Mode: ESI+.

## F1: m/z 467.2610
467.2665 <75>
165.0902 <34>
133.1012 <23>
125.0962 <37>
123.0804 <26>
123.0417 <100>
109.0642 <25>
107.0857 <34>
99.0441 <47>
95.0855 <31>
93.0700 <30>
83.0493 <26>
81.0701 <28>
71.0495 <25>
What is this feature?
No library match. Ranked ion formulas (unconfirmed): C23H40NaO8+ 0.19. Low-mass fragments fit 133.1012 C10H13+, 107.0857 C8H11+, 99.0441 C5H7O2+, 95.0855 C7H11+, 93.0700 C7H9+, 83.0493 C5H7O+, 81.0701 C6H9+, 71.0495 C4H7O+. It comes off at 4.7 min.

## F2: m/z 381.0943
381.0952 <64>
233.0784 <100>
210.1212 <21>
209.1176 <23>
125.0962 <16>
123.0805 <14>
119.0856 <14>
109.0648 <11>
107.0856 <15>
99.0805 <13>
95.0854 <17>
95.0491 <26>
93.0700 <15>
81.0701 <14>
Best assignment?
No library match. Ranked ion formulas (unconfirmed): C14H22O10P+ 0.60; C19H18NaO7+ 0.34. If C14H22O10P+: main product ions: 233.0784 C6H18O7P+, 209.1176 C12H17O3+, 119.0856 C9H11+, 109.0648 C7H9O+, 107.0856 C8H11+, 99.0805 C6H11O+, 95.0854 C7H11+, 95.0491 C6H7O+, 93.0700 C7H9+, 81.0701 C6H9+. It comes off at 4.8 min.

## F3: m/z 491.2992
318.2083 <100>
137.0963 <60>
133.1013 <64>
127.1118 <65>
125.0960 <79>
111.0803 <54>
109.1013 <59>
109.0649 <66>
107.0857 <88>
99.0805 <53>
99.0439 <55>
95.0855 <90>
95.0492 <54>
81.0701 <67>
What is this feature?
Tentative composition C28H43O7+. This scan alone may not settle the call. It comes off at 4.8 min.
Peak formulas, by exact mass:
  81.0701 C6H9+
  95.0492 C6H7O+
  95.0855 C7H11+
  99.0439 C5H7O2+
  99.0805 C6H11O+
  107.0857 C8H11+
  109.0649 C7H9O+
  109.1013 C8H13+
  111.0803 C7H11O+
  127.1118 C8H15O+
  133.1013 C10H13+
  137.0963 C9H13O+

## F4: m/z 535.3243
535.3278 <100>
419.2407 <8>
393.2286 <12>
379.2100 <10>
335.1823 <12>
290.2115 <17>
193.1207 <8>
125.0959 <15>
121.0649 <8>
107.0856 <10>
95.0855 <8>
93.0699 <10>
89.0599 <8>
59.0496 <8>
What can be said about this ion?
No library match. No formula scored well. Low-mass fragments fit 121.0649 C8H9O+, 107.0856 C8H11+, 95.0855 C7H11+, 93.0699 C7H9+, 89.0599 C4H9O2+, 59.0496 C3H7O+. It comes off at 4.7 min.

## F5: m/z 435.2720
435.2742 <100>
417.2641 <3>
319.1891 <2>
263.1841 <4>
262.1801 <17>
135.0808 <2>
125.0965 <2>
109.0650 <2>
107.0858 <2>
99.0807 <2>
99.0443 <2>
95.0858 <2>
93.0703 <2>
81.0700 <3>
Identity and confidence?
Tentative composition C23H40NaO6+. Another ion of the same compound would help confirm this. It comes off at 4.7 min.

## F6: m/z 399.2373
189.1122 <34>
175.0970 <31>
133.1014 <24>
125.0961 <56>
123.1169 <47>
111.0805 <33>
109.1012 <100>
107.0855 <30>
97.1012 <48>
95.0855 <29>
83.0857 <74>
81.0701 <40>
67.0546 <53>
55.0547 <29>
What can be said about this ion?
Likely formula C21H34O7 ([M+H]+, ion C21H35O7+). This scan alone may not settle the call. It comes off at 4.8 min.
Peak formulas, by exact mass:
  55.0547 C4H7+
  67.0546 C5H7+
  81.0701 C6H9+
  83.0857 C6H11+
  95.0855 C7H11+
  97.1012 C7H13+
  107.0855 C8H11+
  109.1012 C8H13+
  111.0805 C7H11O+
  123.1169 C9H15+
  133.1014 C10H13+
  175.0970 C8H15O4+
  189.1122 C9H17O4+

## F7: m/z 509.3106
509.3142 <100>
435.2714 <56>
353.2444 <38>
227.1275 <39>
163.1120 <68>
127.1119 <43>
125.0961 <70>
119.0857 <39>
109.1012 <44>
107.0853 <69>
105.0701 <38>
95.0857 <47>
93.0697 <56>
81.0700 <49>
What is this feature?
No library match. Ranked ion formulas (unconfirmed): C28H45O8+ 0.82. If C28H45O8+: fragment formulas: 227.1275 C12H19O4+, 163.1120 C11H15O+, 127.1119 C8H15O+, 119.0857 C9H11+, 109.1012 C8H13+, 107.0853 C8H11+, 105.0701 C8H9+, 95.0857 C7H11+, 93.0697 C7H9+, 81.0700 C6H9+. It comes off at 4.8 min.

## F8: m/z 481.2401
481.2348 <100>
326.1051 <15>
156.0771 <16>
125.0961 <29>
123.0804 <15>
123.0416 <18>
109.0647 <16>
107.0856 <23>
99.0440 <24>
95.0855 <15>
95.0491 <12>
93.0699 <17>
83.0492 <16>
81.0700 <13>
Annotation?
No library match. Ranked ion formulas (unconfirmed): C21H33N6O7+ 0.17. Low-mass fragments fit 156.0771 C6H10N3O2+, 109.0647 C7H9O+, 107.0856 C8H11+, 99.0440 C5H7O2+, 95.0855 C7H11+, 95.0491 C6H7O+, 93.0699 C7H9+, 83.0492 C5H7O+, 81.0700 C6H9+. It comes off at 4.7 min.

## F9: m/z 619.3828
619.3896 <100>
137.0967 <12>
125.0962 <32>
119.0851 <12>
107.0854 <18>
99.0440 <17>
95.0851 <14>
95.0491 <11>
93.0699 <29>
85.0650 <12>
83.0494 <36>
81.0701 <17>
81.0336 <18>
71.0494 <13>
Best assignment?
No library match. Ranked ion formulas (unconfirmed): C35H55O9+ 0.72. If C35H55O9+: fragment formulas: 137.0967 C9H13O+, 119.0851 C9H11+, 107.0854 C8H11+, 99.0440 C5H7O2+, 95.0851 C7H11+, 95.0491 C6H7O+, 93.0699 C7H9+, 85.0650 C5H9O+, 83.0494 C5H7O+, 81.0701 C6H9+, 81.0336 C5H5O+, 71.0494 C4H7O+. It comes off at 4.7 min.

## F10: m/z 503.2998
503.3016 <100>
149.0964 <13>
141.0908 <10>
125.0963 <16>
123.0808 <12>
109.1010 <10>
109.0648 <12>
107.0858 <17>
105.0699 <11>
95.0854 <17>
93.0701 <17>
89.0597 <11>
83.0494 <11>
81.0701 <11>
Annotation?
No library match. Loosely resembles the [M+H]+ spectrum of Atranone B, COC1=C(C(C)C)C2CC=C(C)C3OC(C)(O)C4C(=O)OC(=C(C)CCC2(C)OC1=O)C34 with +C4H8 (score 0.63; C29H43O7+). Ranked ion formulas (unconfirmed): C29H43O7+ 0.85. The first would be C29H42O7 as [M+H]+. If C29H43O7+: assigned ions: 149.0964 C10H13O+, 141.0908 C8H13O2+, 109.1010 C8H13+, 109.0648 C7H9O+, 107.0858 C8H11+, 105.0699 C8H9+, 95.0854 C7H11+, 93.0701 C7H9+, 83.0494 C5H7O+, 81.0701 C6H9+. It comes off at 4.7 min.

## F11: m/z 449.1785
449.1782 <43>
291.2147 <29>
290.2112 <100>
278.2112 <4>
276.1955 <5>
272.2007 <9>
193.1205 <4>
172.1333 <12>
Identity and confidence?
Tentative composition C21H30NaO9+. This scan alone may not settle the call. It comes off at 4.7 min.

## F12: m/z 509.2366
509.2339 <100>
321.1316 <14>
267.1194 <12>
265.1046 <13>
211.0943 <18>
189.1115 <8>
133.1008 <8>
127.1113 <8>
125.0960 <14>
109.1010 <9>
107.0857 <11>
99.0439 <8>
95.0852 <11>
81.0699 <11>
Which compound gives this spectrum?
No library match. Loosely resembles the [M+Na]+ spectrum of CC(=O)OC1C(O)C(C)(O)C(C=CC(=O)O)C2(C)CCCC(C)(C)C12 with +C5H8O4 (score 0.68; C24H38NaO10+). No formula scored well. Low-mass fragments fit 133.1008 C10H13+, 109.1010 C8H13+, 107.0857 C8H11+, 99.0439 C5H7O2+, 95.0852 C7H11+, 81.0699 C6H9+. It comes off at 4.8 min.

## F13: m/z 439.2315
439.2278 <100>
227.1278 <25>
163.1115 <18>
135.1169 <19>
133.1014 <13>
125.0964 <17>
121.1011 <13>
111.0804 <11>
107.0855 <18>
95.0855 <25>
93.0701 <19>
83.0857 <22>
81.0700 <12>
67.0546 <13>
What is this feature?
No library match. No formula scored well. Low-mass fragments fit 135.1169 C10H15+, 133.1014 C10H13+, 121.1011 C9H13+, 111.0804 C7H11O+, 107.0855 C8H11+, 95.0855 C7H11+, 93.0701 C7H9+, 83.0857 C6H11+, 81.0700 C6H9+, 67.0546 C5H7+. It comes off at 4.7 min.

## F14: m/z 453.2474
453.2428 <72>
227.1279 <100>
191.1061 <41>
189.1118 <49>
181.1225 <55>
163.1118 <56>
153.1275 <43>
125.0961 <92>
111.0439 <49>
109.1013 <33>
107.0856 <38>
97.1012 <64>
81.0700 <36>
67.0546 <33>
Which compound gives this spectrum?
Possibly a dimer of the ion at 227.1279. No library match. Ranked ion formulas (unconfirmed): C24H37O8+ 0.81. If C24H37O8+: peaks explained: 227.1279 C12H19O4+, 191.1061 C12H15O2+, 189.1118 C9H17O4+, 181.1225 C11H17O2+, 163.1118 C11H15O+, 153.1275 C10H17O+, 111.0439 C6H7O2+, 109.1013 C8H13+, 107.0856 C8H11+, 97.1012 C7H13+, 81.0700 C6H9+, 67.0546 C5H7+. It comes off at 4.7 min.

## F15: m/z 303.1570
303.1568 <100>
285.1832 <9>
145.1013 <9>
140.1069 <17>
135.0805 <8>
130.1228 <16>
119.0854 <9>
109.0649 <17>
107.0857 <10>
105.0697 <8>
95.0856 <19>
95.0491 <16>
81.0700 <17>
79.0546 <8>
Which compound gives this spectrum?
Tentative composition C16H24NaO4+. It comes off at 4.9 min.
Peak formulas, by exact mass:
  79.0546 C6H7+
  81.0700 C6H9+
  95.0491 C6H7O+
  95.0856 C7H11+
  105.0697 C8H9+
  107.0857 C8H11+
  109.0649 C7H9O+
  119.0854 C9H11+
  135.0805 C9H11O+
  145.1013 C11H13+
  303.1568 precursor

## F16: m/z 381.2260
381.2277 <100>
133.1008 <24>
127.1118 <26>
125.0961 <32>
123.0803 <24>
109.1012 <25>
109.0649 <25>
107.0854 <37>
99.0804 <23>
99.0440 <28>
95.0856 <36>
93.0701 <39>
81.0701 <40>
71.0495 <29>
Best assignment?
Tentative composition C21H33O6+. It comes off at 4.7 min.
Peak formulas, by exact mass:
  71.0495 C4H7O+
  81.0701 C6H9+
  93.0701 C7H9+
  95.0856 C7H11+
  99.0440 C5H7O2+
  99.0804 C6H11O+
  107.0854 C8H11+
  109.0649 C7H9O+
  109.1012 C8H13+
  127.1118 C8H15O+
  133.1008 C10H13+
  381.2277 precursor

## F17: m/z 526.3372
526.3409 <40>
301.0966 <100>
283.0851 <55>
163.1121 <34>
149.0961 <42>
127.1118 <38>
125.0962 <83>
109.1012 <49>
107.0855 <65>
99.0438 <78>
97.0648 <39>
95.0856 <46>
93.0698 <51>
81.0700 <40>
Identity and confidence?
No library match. No formula scored well. Low-mass fragments fit 163.1121 C11H15O+, 149.0961 C10H13O+, 127.1118 C8H15O+, 109.1012 C8H13+, 107.0855 C8H11+, 99.0438 C5H7O2+, 97.0648 C6H9O+, 95.0856 C7H11+, 93.0698 C7H9+, 81.0700 C6H9+. It comes off at 4.7 min.

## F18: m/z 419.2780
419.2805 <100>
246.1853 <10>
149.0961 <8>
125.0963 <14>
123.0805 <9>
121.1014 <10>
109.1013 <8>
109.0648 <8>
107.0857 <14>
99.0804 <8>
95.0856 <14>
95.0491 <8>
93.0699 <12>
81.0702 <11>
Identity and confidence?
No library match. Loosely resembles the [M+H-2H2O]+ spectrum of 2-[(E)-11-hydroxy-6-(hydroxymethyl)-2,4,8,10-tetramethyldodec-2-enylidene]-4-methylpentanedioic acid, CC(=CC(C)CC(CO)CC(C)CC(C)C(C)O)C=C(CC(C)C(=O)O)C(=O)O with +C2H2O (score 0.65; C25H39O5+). Ranked ion formulas (unconfirmed): C25H39O5+ 0.57. If C25H39O5+: main product ions: 149.0961 C10H13O+, 121.1014 C9H13+, 109.1013 C8H13+, 109.0648 C7H9O+, 107.0857 C8H11+, 99.0804 C6H11O+, 95.0856 C7H11+, 95.0491 C6H7O+, 93.0699 C7H9+, 81.0702 C6H9+. It comes off at 4.7 min.

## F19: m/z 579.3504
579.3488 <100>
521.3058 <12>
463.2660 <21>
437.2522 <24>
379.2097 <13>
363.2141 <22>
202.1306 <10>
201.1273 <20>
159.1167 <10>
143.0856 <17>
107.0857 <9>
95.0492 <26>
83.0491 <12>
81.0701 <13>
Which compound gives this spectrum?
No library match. Ranked ion formulas (unconfirmed): C30H52NaO9+ 0.20. Low-mass fragments fit 159.1167 C12H15+, 143.0856 C11H11+, 107.0857 C8H11+, 95.0492 C6H7O+, 83.0491 C5H7O+, 81.0701 C6H9+. It comes off at 4.8 min.

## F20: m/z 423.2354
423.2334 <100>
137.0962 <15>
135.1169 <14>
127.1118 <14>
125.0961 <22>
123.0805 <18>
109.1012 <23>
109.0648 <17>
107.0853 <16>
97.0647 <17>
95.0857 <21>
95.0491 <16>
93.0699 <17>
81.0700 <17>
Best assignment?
Likely formula C21H36O7 ([M+Na]+, ion C21H36NaO7+). This scan alone may not settle the call. It comes off at 4.8 min.
Peak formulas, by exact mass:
  81.0700 C6H9+
  93.0699 C7H9+
  95.0491 C6H7O+
  95.0857 C7H11+
  97.0647 C6H9O+
  107.0853 C8H11+
  109.0648 C7H9O+
  109.1012 C8H13+
  127.1118 C8H15O+
  135.1169 C10H15+
  137.0962 C9H13O+
  423.2334 precursor

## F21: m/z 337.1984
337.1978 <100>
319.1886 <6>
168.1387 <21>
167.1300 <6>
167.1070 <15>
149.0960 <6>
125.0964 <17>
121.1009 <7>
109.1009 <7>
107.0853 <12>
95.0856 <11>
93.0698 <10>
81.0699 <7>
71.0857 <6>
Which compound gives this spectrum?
Tentative composition C17H30NaO5+. Another ion of the same compound would help confirm this. It comes off at 4.7 min.
Peak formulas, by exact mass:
  71.0857 C5H11+
  81.0699 C6H9+
  93.0698 C7H9+
  95.0856 C7H11+
  107.0853 C8H11+
  109.1009 C8H13+
  121.1009 C9H13+
  149.0960 C10H13O+
  167.1070 C10H15O2+
  319.1886 C17H28NaO4+ (loss of H2O)
  337.1978 precursor

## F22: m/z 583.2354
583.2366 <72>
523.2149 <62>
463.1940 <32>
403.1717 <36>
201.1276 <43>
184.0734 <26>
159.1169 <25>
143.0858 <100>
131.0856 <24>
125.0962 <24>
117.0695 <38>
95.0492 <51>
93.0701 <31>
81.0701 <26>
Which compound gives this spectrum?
Tentative composition C26H40NaO13+. It comes off at 4.8 min.
Peak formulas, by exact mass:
  81.0701 C6H9+
  93.0701 C7H9+
  95.0492 C6H7O+
  117.0695 C9H9+
  131.0856 C10H11+
  143.0858 C11H11+
  159.1169 C12H15+
  184.0734 C9H12O4+•
  201.1276 C14H17O+
  403.1717 C20H28NaO7+
  463.1940 C22H32NaO9+
  523.2149 C24H36NaO11+ (loss of C2H4O2)
  583.2366 precursor

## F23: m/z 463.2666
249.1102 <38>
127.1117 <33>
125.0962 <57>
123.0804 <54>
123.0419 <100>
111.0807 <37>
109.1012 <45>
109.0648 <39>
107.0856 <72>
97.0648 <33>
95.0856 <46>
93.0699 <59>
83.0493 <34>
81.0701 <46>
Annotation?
Tentative composition C24H40NaO7+. Another ion of the same compound would help confirm this. It comes off at 4.7 min.
Peak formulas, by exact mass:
  81.0701 C6H9+
  83.0493 C5H7O+
  93.0699 C7H9+
  95.0856 C7H11+
  97.0648 C6H9O+
  107.0856 C8H11+
  109.0648 C7H9O+
  109.1012 C8H13+
  111.0807 C7H11O+
  123.0419 C5H8NaO2+
  127.1117 C8H15O+
  249.1102 C12H18NaO4+

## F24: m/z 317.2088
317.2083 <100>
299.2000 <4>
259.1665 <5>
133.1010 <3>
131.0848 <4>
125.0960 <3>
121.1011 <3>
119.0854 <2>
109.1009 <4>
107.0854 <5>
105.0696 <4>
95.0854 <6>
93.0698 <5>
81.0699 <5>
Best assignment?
Likely formula C18H30O3 ([M+Na]+, ion C18H30NaO3+). Another ion of the same compound would help confirm this. It comes off at 4.8 min.
Peak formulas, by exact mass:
  81.0699 C6H9+
  93.0698 C7H9+
  95.0854 C7H11+
  105.0696 C8H9+
  107.0854 C8H11+
  109.1009 C8H13+
  119.0854 C9H11+
  121.1011 C9H13+
  131.0848 C10H11+
  133.1010 C10H13+
  259.1665 C15H24NaO2+ (loss of C3H6O)
  317.2083 precursor

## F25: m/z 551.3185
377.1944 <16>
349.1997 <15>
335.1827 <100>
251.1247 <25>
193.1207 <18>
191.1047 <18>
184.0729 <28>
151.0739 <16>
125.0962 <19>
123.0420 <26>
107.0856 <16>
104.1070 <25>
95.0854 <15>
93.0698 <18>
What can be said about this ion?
Tentative composition C28H48NaO9+. It comes off at 4.8 min.
Peak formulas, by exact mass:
  93.0698 C7H9+
  95.0854 C7H11+
  107.0856 C8H11+
  123.0420 C5H8NaO2+
  151.0739 C7H12NaO2+
  184.0729 C9H12O4+•
  191.1047 C10H16NaO2+
  193.1207 C10H18NaO2+
  251.1247 C12H20NaO4+
  335.1827 C17H28NaO5+
  377.1944 C19H30NaO6+

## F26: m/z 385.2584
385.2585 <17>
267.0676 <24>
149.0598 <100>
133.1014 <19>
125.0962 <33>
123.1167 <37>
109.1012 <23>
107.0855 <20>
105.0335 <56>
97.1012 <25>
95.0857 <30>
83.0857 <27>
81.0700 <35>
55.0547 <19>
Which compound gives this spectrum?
Tentative composition C21H37O6+. It comes off at 4.9 min.
Peak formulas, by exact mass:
  55.0547 C4H7+
  81.0700 C6H9+
  83.0857 C6H11+
  95.0857 C7H11+
  97.1012 C7H13+
  105.0335 C7H5O+
  107.0855 C8H11+
  109.1012 C8H13+
  123.1167 C9H15+
  133.1014 C10H13+
  149.0598 C9H9O2+
  385.2585 precursor

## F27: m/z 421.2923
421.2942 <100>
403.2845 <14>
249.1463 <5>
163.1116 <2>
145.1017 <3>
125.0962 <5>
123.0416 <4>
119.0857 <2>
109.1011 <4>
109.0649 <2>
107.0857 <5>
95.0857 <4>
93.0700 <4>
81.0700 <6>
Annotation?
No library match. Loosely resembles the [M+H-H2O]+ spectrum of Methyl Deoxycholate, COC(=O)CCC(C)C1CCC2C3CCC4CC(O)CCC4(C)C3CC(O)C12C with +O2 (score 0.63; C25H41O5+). No formula scored well. Low-mass fragments fit 163.1116 C11H15O+, 145.1017 C11H13+, 119.0857 C9H11+, 109.1011 C8H13+, 109.0649 C7H9O+, 107.0857 C8H11+, 95.0857 C7H11+, 93.0700 C7H9+, 81.0700 C6H9+. It comes off at 4.8 min.

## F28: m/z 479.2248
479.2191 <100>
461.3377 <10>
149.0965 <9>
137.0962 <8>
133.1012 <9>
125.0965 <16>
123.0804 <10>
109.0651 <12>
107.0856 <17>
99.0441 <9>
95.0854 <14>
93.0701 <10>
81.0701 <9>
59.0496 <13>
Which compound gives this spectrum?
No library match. Ranked ion formulas (unconfirmed): C29H35O4S+ 0.32; C23H36NaO9+ 0.26. Low-mass fragments fit 149.0965 C10H13O+, 137.0962 C9H13O+, 133.1012 C10H13+, 109.0651 C7H9O+, 107.0856 C8H11+, 99.0441 C5H7O2+, 95.0854 C7H11+, 93.0701 C7H9+, 81.0701 C6H9+, 59.0496 C3H7O+. It comes off at 4.8 min.

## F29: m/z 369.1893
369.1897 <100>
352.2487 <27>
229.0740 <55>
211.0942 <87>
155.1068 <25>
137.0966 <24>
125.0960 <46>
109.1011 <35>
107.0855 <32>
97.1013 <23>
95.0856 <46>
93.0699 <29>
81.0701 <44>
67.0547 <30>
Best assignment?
Likely formula C17H30O7 ([M+Na]+, ion C17H30NaO7+). This scan alone may not settle the call. It comes off at 4.8 min.
Peak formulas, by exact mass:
  67.0547 C5H7+
  81.0701 C6H9+
  93.0699 C7H9+
  95.0856 C7H11+
  97.1013 C7H13+
  107.0855 C8H11+
  109.1011 C8H13+
  137.0966 C9H13O+
  155.1068 C9H15O2+
  211.0942 C9H16NaO4+
  369.1897 precursor

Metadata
Acquired on: Q Exactive
Run type: blank
Method: C18 RP-UHPLC Q Exactive positive
Title: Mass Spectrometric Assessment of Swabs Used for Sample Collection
